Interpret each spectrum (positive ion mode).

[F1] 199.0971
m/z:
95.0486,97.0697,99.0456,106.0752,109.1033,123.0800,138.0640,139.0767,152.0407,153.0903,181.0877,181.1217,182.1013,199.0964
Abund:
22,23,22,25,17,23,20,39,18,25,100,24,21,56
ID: Losses from the precursor: H2O to 181.0877, CH2O2 to 153.0903, C2H4O2 to 139.0767. Best ion formula, uncertain: C10H15O4+. Estimated probability 0.66. Retention time: 2.2 min.
Chance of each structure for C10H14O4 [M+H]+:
- CC1C2OC3(C)C(=O)OC2OC1C3C: 14%
- Annularin B, CCCc1oc(=O)cc(OC)c1CO: 4%
- Annularin A, CCC(O)c1oc(=O)cc(OC)c1C: 4%
- something else: 78%

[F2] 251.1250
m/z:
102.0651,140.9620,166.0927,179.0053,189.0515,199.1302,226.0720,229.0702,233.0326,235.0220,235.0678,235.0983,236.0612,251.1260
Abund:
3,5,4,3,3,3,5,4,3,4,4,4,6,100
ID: Best ion formula, uncertain: C12H20NaO4+. A better scan would help confirm this. Retention time: 2.3 min.

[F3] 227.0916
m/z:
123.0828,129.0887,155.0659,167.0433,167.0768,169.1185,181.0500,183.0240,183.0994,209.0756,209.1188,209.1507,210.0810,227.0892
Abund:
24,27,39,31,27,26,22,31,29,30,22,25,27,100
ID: Losses from the precursor: C2H6O to 181.0500. Best ion formula, uncertain: C11H15O5+. A better scan would help confirm this. Some main peaks are unassigned, so the spectrum may be mixed. Retention time: 2.4 min.

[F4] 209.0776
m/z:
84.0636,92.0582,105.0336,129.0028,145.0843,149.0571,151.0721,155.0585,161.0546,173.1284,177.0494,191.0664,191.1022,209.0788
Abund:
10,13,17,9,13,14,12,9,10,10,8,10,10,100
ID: Losses from the precursor: H2O to 191.0664, C2H4O2 to 149.0571. Best ion formula, uncertain: C9H14NaO4+. A better scan would help confirm this. Retention time: 2.4 min.

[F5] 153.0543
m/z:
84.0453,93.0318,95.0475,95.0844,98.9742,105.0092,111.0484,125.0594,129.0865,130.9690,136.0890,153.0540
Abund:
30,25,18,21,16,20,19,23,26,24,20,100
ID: Losses from the precursor: CO to 125.0594. Ion formula C8H9O3+; adduct and structure open. Retention time: 2.5 min.

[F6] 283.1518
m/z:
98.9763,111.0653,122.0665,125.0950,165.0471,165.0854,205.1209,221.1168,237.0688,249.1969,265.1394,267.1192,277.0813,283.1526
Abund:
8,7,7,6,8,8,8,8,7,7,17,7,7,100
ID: Losses from the precursor: H2O to 265.1394. Best ion formula, uncertain: C15H23O5+. A better scan would help confirm this. Retention time: 2.5 min.

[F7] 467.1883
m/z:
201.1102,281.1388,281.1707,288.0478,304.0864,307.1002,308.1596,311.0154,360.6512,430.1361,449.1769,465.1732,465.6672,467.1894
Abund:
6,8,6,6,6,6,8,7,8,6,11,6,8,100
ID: Losses from the precursor: H2O to 449.1769. Best ion formula, uncertain: C21H32NaO10+. Another ion of the same compound would help confirm this. Retention time: 2.5 min.

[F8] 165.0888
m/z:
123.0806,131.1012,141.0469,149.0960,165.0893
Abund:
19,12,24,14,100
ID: Best ion formula, uncertain: C8H14NaO2+. A better scan would help confirm this. Retention time: 2.6 min.

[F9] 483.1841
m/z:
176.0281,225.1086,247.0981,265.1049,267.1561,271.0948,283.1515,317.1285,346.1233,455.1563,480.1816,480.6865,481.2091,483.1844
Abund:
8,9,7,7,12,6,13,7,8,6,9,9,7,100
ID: Losses from the precursor: C2H4 to 455.1563. Best ion formula, uncertain: C21H32NaO11+. Another ion of the same compound would help confirm this. Estimated probability 0.74. Retention time: 2.6 min.

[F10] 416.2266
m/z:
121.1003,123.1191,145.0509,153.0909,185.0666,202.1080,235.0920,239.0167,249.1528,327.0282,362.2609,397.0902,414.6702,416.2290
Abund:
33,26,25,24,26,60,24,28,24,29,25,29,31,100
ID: Ion formula C20H34NO8+; adduct and structure open. A better scan would help confirm this. Retention time: 2.6 min.

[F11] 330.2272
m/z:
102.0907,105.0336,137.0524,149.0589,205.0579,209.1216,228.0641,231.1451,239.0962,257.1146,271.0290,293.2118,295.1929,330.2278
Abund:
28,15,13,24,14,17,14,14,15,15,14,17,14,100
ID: Losses from the precursor: H2O + NH3 to 295.1929. Best ion formula, uncertain: C17H32NO5+. Some main peaks are unassigned, so the spectrum may be mixed. Retention time: 2.6 min.

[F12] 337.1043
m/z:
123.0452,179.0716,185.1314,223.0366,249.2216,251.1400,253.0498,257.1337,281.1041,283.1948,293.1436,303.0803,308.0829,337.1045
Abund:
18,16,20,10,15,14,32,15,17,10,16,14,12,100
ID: Best ion formula, uncertain: C18H18NaO5+. Another ion of the same compound would help confirm this. Retention time: 2.6 min.

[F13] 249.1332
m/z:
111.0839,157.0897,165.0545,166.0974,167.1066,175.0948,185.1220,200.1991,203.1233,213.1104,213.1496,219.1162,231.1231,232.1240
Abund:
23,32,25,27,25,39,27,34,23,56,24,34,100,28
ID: Losses from the precursor: H2O to 231.1231, 2 H2O to 213.1104. Ion formula C11H21O6+; adduct and structure open. A better scan would help confirm this. Retention time: 2.6 min.

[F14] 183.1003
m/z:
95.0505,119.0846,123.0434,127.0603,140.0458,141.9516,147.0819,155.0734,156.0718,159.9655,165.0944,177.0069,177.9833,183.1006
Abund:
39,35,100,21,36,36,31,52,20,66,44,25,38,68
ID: Losses from the precursor: CH2O2 + H2O to 119.0846. Ion formula C10H15O3+; adduct and structure open. A better scan would help confirm this. Retention time: 2.6 min.

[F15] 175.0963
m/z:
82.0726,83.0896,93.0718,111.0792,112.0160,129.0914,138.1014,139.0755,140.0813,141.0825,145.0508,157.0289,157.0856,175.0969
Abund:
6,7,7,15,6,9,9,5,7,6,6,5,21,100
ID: Losses from the precursor: H2O to 157.0856, 2 H2O to 139.0755, CH2O2 to 129.0914, CH2O2 + H2O to 111.0792. C8H15O4+; most likely C8H14O4 as [M+H]+. No structure assigned. Estimated probability 0.77. Retention time: 2.6 min.

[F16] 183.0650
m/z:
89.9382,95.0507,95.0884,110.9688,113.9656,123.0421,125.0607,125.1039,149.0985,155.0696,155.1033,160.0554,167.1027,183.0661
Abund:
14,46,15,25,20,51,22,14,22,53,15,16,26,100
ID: Losses from the precursor: CO to 155.0696. C9H11O4+; most likely C9H10O4 as [M+H]+. No structure assigned. Retention time: 2.6 min.

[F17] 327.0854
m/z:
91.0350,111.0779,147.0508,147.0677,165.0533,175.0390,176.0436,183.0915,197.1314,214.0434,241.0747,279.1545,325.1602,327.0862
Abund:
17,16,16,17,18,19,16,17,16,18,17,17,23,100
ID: Best ion formula, uncertain: C18H15O6+. A better scan would help confirm this. Some main peaks are unassigned, so the spectrum may be mixed. Retention time: 2.7 min.

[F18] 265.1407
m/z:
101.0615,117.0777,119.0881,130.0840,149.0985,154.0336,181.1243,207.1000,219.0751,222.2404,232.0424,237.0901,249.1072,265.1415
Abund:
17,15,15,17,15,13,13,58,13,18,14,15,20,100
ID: Best ion formula, uncertain: C15H21O4+. A better scan would help confirm this. Retention time: 2.7 min.

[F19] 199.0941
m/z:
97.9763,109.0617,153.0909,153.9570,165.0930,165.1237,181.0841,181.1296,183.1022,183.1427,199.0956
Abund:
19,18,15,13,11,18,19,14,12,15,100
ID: Losses from the precursor: H2O to 181.0841. Ion formula C8H16NaO4+; adduct and structure open. Another ion of the same compound would help confirm this. Retention time: 2.7 min.

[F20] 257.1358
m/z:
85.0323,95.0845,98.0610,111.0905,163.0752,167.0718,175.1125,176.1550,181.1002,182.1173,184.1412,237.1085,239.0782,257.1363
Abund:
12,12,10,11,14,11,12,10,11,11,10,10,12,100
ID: Losses from the precursor: C6H10O5 to 95.0845. Best ion formula, uncertain: C11H22NaO5+. Another ion of the same compound would help confirm this. Retention time: 2.7 min.

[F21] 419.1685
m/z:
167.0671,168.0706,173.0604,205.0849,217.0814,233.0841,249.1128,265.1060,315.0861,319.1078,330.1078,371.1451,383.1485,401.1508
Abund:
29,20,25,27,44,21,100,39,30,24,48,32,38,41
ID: Losses from the precursor: 2 H2O to 383.1485. Tentatively syringaresinol, COc1cc(C2OCC3C(c4cc(OC)c(O)c(OC)c4)OCC23)cc(OC)c1O (C22H26O8, [M+H]+). Estimated probability 0.56. Retention time: 2.7 min.
Chance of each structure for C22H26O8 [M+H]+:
- syringaresinol, COc1cc(C2OCC3C(c4cc(OC)c(O)c(OC)c4)OCC23)cc(OC)c1O: 56%
- something else: 44%

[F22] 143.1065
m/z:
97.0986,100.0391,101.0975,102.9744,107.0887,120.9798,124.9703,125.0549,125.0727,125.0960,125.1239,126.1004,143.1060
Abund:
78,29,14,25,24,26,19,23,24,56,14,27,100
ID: Losses from the precursor: H2O to 125.0960. C8H15O2+; most likely C8H14O2 as [M+H]+. No structure assigned. Retention time: 2.7 min.

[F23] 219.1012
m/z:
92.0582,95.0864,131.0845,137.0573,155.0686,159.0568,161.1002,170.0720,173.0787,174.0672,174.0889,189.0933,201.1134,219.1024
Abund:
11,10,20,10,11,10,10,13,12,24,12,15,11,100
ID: Best ion formula, uncertain: C13H15O3+. Retention time: 2.7 min.

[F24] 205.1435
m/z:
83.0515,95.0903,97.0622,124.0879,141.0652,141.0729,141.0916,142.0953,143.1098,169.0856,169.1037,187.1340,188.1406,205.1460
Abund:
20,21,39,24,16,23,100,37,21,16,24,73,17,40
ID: Losses from the precursor: H2O to 187.1340. Best ion formula, uncertain: C10H21O4+. Some main peaks are unassigned, so the spectrum may be mixed. Retention time: 2.7 min.

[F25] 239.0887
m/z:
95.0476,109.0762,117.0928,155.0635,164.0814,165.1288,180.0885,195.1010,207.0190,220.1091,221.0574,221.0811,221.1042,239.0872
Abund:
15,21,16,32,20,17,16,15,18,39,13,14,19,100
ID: Losses from the precursor: CO2 to 195.1010. Ion formula C10H16NaO5+; adduct and structure open. Another ion of the same compound would help confirm this. Retention time: 2.7 min.

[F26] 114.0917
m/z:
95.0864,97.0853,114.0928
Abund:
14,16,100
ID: Ion formula C6H12NO+; adduct and structure open. A better scan would help confirm this. Retention time: 2.8 min.

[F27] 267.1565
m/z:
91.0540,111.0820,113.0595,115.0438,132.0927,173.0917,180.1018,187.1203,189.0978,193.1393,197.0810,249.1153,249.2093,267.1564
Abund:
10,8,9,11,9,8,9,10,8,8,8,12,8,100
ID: Best ion formula, uncertain: C15H23O4+. A better scan would help confirm this. Retention time: 2.8 min.

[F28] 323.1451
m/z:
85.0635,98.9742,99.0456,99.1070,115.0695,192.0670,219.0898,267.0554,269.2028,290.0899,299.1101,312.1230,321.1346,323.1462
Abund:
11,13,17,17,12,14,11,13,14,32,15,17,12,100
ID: Best ion formula, uncertain: C15H24NaO6+. This spectrum alone may not be enough to confirm it. Some main peaks are unassigned, so the spectrum may be mixed. Retention time: 2.8 min.

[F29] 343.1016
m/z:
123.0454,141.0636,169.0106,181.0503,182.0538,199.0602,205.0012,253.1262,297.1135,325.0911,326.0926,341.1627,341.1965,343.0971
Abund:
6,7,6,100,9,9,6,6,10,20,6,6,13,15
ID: Losses from the precursor: H2O to 325.0911, C6H10O5 to 181.0503. Best ion formula, uncertain: C15H19O9+. A better scan would help confirm this. Estimated probability 0.84. Retention time: 2.9 min.

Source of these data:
Mass spectrometer: maXis
Run type: blank
Method: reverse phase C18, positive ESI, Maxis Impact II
Title: Lululemon clothes study
MassIVE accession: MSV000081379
